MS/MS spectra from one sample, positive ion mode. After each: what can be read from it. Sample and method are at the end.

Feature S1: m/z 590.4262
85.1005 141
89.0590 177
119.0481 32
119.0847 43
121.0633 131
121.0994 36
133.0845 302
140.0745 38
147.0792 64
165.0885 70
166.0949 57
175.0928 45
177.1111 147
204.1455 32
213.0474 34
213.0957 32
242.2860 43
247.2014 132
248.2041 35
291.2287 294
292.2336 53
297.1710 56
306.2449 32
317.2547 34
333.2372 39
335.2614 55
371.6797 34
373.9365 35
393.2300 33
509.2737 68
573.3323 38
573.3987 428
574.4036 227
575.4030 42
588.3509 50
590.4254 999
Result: Composition C31H60NO9+; not identified further. This scan alone may not settle the call. RT = 6.4 min

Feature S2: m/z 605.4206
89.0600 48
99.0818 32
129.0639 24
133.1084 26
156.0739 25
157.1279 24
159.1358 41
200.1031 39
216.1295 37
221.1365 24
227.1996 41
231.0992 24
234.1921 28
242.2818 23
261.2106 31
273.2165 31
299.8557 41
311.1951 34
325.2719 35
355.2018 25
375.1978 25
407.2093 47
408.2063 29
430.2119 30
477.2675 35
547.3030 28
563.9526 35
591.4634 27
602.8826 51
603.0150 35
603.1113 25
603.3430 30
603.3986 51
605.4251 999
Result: Tentative composition C30H62NaO10+. This scan alone may not settle the call. RT = 6.5 min

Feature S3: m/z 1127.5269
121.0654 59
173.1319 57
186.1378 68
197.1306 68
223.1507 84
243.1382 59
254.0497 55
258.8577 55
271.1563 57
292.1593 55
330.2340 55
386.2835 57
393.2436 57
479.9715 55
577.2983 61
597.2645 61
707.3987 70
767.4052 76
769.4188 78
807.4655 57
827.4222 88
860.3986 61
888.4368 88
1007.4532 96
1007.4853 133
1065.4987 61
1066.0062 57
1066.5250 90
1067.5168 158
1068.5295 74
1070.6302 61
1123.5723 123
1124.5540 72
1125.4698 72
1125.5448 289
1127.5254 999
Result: Tentative composition C53H84NaO24+. This scan alone may not settle the call. RT = 6.5 min

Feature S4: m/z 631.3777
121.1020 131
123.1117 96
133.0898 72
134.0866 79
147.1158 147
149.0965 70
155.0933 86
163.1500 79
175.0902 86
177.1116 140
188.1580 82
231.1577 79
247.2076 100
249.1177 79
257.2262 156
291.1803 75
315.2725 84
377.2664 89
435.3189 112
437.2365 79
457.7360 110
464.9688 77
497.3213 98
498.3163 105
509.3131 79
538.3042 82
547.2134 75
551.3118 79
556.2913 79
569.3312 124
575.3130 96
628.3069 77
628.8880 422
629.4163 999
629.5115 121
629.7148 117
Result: Small ions: 149.0965 C10H13O+, 147.1158 C11H15+. RT = 6.5 min

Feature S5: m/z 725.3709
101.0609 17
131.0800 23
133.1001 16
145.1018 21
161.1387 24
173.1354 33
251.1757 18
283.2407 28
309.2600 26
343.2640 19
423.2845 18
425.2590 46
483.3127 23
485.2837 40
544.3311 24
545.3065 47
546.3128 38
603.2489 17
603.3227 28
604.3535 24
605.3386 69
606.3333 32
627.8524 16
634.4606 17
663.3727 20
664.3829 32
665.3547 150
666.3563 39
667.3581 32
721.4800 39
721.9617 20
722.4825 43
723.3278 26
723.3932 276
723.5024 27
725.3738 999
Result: Tentative composition C35H58NaO14+. This scan alone may not settle the call. RT = 6.5 min

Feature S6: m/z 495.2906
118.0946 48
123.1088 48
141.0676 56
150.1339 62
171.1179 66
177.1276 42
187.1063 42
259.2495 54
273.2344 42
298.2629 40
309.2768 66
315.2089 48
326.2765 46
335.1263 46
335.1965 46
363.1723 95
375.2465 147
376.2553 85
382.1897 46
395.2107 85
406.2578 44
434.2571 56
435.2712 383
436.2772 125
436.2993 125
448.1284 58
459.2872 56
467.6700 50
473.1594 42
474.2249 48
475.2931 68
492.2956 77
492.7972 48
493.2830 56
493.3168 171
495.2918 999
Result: Tentative composition C25H44NaO8+. This scan alone may not settle the call. RT = 6.5 min

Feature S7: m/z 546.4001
85.0979 59
87.0452 60
89.0594 105
103.0403 73
113.0999 37
121.0632 80
121.1029 89
133.0851 160
145.1015 76 C11H13+
147.1155 61
151.1034 41
165.0901 97 C10H13O2+
169.0829 52
175.1461 49
192.1828 41
209.1167 46 C12H17O3+
231.2076 117
247.2069 165
249.2220 43 C17H29O+
269.2376 42
273.2201 42 C19H29O+
291.2292 190
292.2312 47
351.2527 44
403.2341 98 C20H35O8+
404.2305 40
411.2692 37
423.2753 42
455.3530 38
471.2917 150
496.2383 43
529.3710 641 C29H53O8+ (NH3 lost)
530.3787 177
543.3859 63
544.3944 46
546.3997 999 precursor
Result: Composition C29H56NO8+; not identified further. This scan alone may not settle the call. Estimated probability 0.95. RT = 6.4 min.
Ranked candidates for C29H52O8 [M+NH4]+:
- CCCCCCCCCc1ccc(OCCOCCOCCOCCOCCOCCOCCO)cc1, p=0.34
- CC(C)CCCCCCc1ccc(OCCOCCOCCOCCOCCOCCOCCO)cc1, p=0.05
- other, p=0.61

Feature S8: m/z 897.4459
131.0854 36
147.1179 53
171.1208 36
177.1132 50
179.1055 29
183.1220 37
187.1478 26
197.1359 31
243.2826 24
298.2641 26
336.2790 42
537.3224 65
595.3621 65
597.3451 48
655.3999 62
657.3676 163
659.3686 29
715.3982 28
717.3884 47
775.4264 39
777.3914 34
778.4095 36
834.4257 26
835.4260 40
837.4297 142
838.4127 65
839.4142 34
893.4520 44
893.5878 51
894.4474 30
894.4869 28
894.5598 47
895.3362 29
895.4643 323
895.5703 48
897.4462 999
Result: Tentative composition C43H70NaO18+. This scan alone may not settle the call. RT = 6.5 min

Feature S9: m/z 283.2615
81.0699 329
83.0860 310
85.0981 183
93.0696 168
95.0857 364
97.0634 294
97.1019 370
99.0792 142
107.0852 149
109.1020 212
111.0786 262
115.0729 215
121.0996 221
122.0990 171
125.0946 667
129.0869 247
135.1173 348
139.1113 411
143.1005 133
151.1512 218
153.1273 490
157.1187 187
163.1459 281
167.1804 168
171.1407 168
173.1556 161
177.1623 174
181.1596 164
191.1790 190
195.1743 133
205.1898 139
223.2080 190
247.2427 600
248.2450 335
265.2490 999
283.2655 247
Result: Tentative composition C18H35O2+. RT = 6.4 min

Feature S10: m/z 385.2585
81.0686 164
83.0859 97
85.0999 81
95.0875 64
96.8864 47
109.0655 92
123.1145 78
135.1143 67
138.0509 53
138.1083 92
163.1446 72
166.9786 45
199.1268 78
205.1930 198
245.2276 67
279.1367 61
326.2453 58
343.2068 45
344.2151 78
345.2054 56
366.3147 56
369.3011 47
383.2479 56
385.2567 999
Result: Small ions: 109.0655 C7H9O+, 83.0859 C6H11+. RT = 6.5 min

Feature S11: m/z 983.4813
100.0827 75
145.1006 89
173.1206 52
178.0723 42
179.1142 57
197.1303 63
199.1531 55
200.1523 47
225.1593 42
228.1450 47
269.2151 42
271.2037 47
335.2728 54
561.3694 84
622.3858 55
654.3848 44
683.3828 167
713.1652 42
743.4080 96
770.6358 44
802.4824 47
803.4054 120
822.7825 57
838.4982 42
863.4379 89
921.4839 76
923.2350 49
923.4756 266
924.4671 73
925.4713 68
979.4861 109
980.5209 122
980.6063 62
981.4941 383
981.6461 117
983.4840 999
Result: Tentative composition C47H76NaO20+. RT = 6.5 min

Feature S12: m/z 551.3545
85.1007 7 C6H13+
107.0857 7 C8H11+
133.0815 21
133.0973 13
135.1172 10 C10H15+
142.0693 7
147.1164 16 C11H15+
161.1305 17
175.1508 12
227.1986 28
231.2082 44
241.8147 7
249.2248 9
287.1447 9 C12H24NaO6+
290.1509 7 C17H22O4+•
291.2294 18 C17H32NaO2+
309.2365 9
313.2099 10
331.1858 8 C18H28NaO4+
351.2549 8
352.2598 7
371.2492 15
373.2356 31 C21H34NaO4+
433.2562 55 C23H38NaO6+
434.2579 10
465.2453 23 C23H38NaO8+ (C6H14 lost)
471.2907 18 C23H44NaO8+ (C6H8 lost)
472.2924 13
480.2690 7 C24H41NaO8+•
491.3080 13
493.2763 63 C25H42NaO8+ (C4H10 lost)
548.2979 7
548.3379 11
548.4140 14
549.3096 21
551.3552 999 precursor
Result: Tentative composition C29H52NaO8+. Another ion of the same compound would help confirm this. Estimated probability 0.80. RT = 6.4 min

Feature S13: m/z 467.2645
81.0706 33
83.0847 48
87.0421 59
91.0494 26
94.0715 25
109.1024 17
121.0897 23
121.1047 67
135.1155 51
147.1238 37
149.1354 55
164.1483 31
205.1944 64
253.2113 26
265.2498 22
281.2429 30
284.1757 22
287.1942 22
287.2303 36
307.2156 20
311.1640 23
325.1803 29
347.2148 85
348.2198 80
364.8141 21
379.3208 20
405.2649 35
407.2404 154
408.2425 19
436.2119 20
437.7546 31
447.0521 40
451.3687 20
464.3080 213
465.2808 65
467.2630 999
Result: Tentative composition C23H40NaO8+. This scan alone may not settle the call. RT = 6.5 min

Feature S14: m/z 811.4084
128.0645 29
131.0829 26
133.0980 30
161.1320 30 C12H17+
175.1461 30
199.1461 25
213.1613 30
240.1846 23
309.2522 27
451.2777 45
452.2859 27
509.3252 30 C30H46NaO5+
511.3012 60 C29H44NaO6+
512.3054 32
569.3520 42 C27H53O12+
570.3447 34
571.3237 129 C31H48NaO8+
572.3260 59
631.3465 61 C33H52NaO10+
632.3576 44
691.3614 58 C35H56NaO12+
692.3731 65
749.4118 59
750.4056 42 C36H62O16+•
751.3831 183 C37H60NaO14+ (C2H4O2 lost)
752.3959 63
753.4149 26
807.4012 30
807.4608 32
808.4070 29
808.4655 27
808.5360 29
809.3169 28
809.3596 42
809.4288 243
811.4089 999 precursor
Result: Tentative composition C39H64NaO16+. Estimated probability 0.82. RT = 6.4 min

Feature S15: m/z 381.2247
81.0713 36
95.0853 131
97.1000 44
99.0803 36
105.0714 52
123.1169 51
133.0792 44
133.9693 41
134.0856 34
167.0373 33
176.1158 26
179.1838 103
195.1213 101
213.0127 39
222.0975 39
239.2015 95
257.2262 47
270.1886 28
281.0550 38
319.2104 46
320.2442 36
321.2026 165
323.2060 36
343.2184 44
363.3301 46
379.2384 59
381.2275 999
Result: Losses from the precursor: C2H4O2 to 321.2026. Small ions: 123.1169 C9H15+, 97.1000 C7H13+, 95.0853 C7H11+. RT = 6.5 min

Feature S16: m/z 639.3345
85.0990 18
89.0587 29 C4H9O2+
109.1031 20
123.1130 19
131.0856 18 C10H11+
133.0851 30 C6H13O3+
145.1004 26 C11H13+
147.1177 21
168.1025 21
171.1377 18 C10H19O2+
177.1110 34 C8H17O4+
187.1511 29
210.1127 23
242.2831 20
246.1465 40
257.2293 44
277.2241 20
321.2444 17
339.2314 47 C23H31O2+
399.2593 42 C18H39O9+
407.2047 19
448.3049 18
459.2753 68
460.2755 21
462.3261 18
517.3100 34 C28H46NaO7+
519.2954 107 C29H43O8+
520.2962 41
575.2438 25
577.3399 40
579.3133 252 C29H48NaO10+ (C2H4O2 lost)
580.3126 87
636.3906 28
636.8448 18
637.3587 199
639.3333 999 precursor
Result: Tentative composition C31H52NaO12+. This scan alone may not settle the call. Estimated probability 0.82. RT = 6.5 min

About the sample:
Sample origin: Homo sapiens
Acquired on: maXis impact HD
Extract: 90% ethanol-water
Method: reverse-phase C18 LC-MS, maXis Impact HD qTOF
Material: stool (fecal swab)
Title: American Gut Phase 1 - Metabolomics
Accession: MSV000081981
